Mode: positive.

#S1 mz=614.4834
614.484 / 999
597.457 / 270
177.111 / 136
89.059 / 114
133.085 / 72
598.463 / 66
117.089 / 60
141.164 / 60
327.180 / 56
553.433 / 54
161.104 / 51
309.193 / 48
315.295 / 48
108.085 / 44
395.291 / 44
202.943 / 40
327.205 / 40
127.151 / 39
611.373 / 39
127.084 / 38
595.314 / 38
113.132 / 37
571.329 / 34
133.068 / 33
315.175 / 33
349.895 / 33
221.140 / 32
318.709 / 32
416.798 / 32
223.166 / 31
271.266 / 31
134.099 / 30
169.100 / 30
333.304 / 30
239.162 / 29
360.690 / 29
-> Ion formula probably C31H68NO10+. tR 6.9 min.
Ranked candidates for C31H64O10 [M+NH4]+: CCCCCCCCCCCCCOCCOCCOCCOCCOCCOCCOCCOCCOCCO 20%; CC(C)CCCCCCCCCCOCCOCCOCCOCCOCCOCCOCCOCCOCCO 4%; none of these 76%
Peaks: 89.059 C4H9O2+; 113.132 C8H17+; 117.089 C6H13O2+; 133.085 C6H13O3+; 141.164 C10H21+; 169.100 C13H13+; 177.111 C8H17O4+; 221.140 C10H21O5+; 239.162 C14H23O3+; 271.266 C17H35O2+; 309.193 C14H29O7+; 327.180 C17H27O6+; 553.433 C29H61O9+ (loss of C2H7NO); 597.457 C31H65O10+ (loss of NH3); 614.484 C31H68NO10+ precursor

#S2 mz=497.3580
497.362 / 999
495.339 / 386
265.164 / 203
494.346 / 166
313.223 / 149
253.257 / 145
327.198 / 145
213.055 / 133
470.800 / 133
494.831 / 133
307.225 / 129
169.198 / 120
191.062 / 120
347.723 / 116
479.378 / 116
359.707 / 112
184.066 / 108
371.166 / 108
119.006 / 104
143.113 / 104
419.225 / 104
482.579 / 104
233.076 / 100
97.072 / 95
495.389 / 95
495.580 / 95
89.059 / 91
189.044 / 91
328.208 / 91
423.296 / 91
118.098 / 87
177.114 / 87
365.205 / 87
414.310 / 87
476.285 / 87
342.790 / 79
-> Fragments with one fitting formula: 118.098 C4H12N3O+, 89.059 C4H9O2+. Commonly read as 89.059 (polyethylene glycol unit), though other structures fit. tR 6.5 min.

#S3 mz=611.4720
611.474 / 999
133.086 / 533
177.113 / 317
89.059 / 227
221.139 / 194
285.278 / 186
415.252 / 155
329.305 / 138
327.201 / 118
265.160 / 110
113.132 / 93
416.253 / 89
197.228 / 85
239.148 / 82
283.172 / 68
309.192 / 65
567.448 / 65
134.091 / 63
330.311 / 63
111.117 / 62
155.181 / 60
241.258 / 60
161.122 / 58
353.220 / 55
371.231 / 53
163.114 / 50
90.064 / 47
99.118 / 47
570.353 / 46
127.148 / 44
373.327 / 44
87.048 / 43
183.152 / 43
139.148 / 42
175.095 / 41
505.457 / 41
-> [M+H]+ of C32H66O10; a weak lead is CCCCCCCCCCCCCCOCCOCCOCCOCCOCCOCCOCCOCCOCCO or something close to it. Likely class: Organooxygen compounds. tR 7.3 min.
Ranked candidates for C32H66O10 [M+H]+: CCCCCCCCCCCCCCOCCOCCOCCOCCOCCOCCOCCOCCOCCO 70%; none of these 30%
Peaks: 89.059 C4H9O2+; 99.118 C7H15+; 111.117 C8H15+; 113.132 C8H17+; 127.148 C9H19+; 133.086 C6H13O3+; 139.148 C10H19+; 155.181 C11H23+; 175.095 C8H15O4+; 177.113 C8H17O4+; 197.228 C14H29+; 221.139 C10H21O5+; 239.148 C10H23O6+; 265.160 C19H21O+; 285.278 C18H37O2+; 309.192 C14H29O7+; 327.201 C14H31O8+; 329.305 C20H41O3+; 353.220 C16H33O8+; 371.231 C16H35O9+; 415.252 C18H39O10+; 567.448 C30H63O9+ (loss of C2H4O); 611.474 C32H67O10+ precursor

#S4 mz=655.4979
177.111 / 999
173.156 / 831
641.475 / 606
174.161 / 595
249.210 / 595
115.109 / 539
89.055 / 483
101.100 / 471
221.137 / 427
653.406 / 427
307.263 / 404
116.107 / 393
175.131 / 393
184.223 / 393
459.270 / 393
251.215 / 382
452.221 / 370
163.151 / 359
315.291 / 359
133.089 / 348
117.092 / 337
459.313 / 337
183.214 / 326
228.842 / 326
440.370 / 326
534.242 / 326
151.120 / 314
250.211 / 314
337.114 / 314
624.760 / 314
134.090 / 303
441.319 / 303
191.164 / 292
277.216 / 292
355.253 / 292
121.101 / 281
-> Ion formula C34H71O11+; adduct and structure open. A better scan would help confirm this. Some main peaks are unassigned, so the spectrum may be mixed. tR 6.9 min.

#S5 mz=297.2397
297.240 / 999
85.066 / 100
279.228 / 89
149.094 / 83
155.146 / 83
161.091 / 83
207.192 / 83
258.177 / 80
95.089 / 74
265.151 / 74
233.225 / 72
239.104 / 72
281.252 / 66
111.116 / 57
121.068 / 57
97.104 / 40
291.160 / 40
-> Ion formula probably C16H34NaO3+. This ion alone may not settle the call. tR 6.7 min.

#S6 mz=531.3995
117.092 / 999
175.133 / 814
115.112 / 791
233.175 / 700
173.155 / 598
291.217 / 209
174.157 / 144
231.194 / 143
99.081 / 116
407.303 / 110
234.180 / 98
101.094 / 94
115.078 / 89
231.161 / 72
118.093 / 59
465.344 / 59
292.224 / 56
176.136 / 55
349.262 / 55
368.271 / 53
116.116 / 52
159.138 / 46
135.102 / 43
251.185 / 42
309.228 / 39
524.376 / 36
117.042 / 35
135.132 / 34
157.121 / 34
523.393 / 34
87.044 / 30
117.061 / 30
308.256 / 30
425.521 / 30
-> Ranked ion formulas (unconfirmed): C28H55N2O7+ (87% of fragment height). tR 8.3 min.

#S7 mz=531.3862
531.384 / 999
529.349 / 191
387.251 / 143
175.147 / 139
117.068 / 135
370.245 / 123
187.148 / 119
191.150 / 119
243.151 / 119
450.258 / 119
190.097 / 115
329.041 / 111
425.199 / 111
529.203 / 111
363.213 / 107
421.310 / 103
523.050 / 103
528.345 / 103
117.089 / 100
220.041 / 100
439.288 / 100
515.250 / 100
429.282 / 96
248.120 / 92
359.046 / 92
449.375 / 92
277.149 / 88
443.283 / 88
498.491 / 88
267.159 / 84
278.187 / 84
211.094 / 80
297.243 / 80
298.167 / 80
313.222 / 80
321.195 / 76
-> Ion formula probably C27H56NaO8+. This ion alone may not settle the call. tR 7.0 min.

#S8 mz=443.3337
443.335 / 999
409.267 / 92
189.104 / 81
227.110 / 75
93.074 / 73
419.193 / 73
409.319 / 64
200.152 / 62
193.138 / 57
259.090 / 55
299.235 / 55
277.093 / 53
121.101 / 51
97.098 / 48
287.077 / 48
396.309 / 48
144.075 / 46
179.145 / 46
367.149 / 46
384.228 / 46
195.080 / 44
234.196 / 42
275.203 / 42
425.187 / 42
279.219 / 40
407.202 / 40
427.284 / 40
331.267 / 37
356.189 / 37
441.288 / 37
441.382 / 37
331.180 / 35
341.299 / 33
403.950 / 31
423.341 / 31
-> Ion formula probably C23H48NaO6+. This ion alone may not settle the call. tR 6.8 min.

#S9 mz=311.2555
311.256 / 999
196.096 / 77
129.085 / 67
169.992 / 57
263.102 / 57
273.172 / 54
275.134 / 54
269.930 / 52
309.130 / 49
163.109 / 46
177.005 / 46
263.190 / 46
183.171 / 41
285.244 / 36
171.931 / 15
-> Ion formula probably C19H35O3+. A better scan would help confirm this. tR 7.1 min.

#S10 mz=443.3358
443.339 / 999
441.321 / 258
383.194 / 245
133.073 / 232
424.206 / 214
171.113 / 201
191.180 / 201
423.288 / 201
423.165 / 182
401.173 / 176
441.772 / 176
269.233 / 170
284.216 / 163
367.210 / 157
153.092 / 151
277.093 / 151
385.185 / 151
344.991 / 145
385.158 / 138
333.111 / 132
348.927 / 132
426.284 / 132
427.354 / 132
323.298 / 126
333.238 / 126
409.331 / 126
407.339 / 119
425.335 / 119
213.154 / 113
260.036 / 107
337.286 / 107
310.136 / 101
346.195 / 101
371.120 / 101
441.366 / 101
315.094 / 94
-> Ion formula probably C23H48NaO6+. This ion alone may not settle the call. Some main peaks are unassigned, so the spectrum may be mixed. tR 6.8 min.

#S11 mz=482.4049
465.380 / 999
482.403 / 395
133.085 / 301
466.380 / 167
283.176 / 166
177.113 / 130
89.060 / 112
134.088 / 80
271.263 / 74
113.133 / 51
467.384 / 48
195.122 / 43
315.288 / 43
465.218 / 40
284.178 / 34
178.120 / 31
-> Likely formula C25H52O7 ([M+NH4]+, ion C25H56NO7+). Likely class: Organooxygen compounds. tR 7.0 min.
Ranked candidates for C25H52O7 [M+NH4]+: CCCCCCCCCCCCCOCCOCCOCCOCCOCCOCCO 33%; CC(C)CCCCCCCCCCOCCOCCOCCOCCOCCOCCO 15%; none of these 52%
Peaks: 113.133 C8H17+; 195.122 C8H19O5+; 283.176 C12H27O7+; 465.380 C25H53O7+ (loss of NH3); 482.403 C25H56NO7+ precursor

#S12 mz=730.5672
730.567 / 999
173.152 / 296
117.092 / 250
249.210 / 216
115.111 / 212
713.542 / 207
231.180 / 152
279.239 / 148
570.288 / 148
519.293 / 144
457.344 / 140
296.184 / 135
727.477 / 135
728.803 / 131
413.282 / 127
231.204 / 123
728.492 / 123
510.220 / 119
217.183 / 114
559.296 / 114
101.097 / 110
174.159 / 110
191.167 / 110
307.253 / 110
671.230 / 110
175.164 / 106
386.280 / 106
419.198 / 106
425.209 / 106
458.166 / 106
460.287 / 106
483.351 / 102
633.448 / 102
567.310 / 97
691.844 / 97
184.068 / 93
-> Ion formula probably C37H80NO12+. A better scan would help confirm this. tR 7.2 min.

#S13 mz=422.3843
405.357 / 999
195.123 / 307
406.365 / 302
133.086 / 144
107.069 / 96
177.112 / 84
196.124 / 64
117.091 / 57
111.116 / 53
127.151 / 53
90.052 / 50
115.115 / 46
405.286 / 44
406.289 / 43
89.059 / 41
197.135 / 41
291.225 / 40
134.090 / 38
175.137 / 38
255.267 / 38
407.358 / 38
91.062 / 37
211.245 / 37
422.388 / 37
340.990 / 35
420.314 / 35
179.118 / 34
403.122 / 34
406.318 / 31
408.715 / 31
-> [M+NH4]+ of C23H48O5; a weak lead is 2-[2-[2-(2-pentadecoxyethoxy)ethoxy]ethoxy]ethanol, CCCCCCCCCCCCCCCOCCOCCOCCOCCO or something close to it. Likely class: Organooxygen compounds. tR 7.7 min.
Ranked candidates for C23H48O5 [M+NH4]+: 2-[2-[2-(2-pentadecoxyethoxy)ethoxy]ethoxy]ethanol, CCCCCCCCCCCCCCCOCCOCCOCCOCCO 61%; none of these 39%
Peaks: 107.069 C4H11O3+; 111.116 C8H15+; 117.091 C6H13O2+; 195.123 C8H19O5+; 405.357 C23H49O5+ (loss of NH3); 422.388 C23H52NO5+ precursor

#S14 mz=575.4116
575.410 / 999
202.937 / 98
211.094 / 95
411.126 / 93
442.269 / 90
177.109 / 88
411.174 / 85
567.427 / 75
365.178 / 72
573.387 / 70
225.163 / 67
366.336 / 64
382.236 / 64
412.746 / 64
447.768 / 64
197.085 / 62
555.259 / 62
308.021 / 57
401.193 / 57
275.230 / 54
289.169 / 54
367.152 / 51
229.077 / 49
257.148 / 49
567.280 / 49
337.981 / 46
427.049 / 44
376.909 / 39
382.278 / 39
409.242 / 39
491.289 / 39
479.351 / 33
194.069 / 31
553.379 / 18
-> Ion formula probably C29H60NaO9+. This ion alone may not settle the call. tR 7.0 min.

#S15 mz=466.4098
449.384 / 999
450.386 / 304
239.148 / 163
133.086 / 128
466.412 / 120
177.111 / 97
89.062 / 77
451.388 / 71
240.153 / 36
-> [M+NH4]+ of C25H52O6; a weak lead is CCCCCCCCCCCCCCCOCCOCCOCCOCCOCCO or something close to it. Likely class: Organooxygen compounds. tR 7.7 min.
Ranked candidates for C25H52O6 [M+NH4]+: CCCCCCCCCCCCCCCOCCOCCOCCOCCOCCO 56%; none of these 44%
Peaks: 239.148 C10H23O6+; 449.384 C25H53O6+ (loss of NH3); 466.412 C25H56NO6+ precursor

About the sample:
Source: Homo sapiens
MS platform: maXis
Method: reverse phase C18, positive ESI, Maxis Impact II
Material: skin swab, armpit
Clinical group: healthy
Time: Week 7
Title: Lululemon clothes study
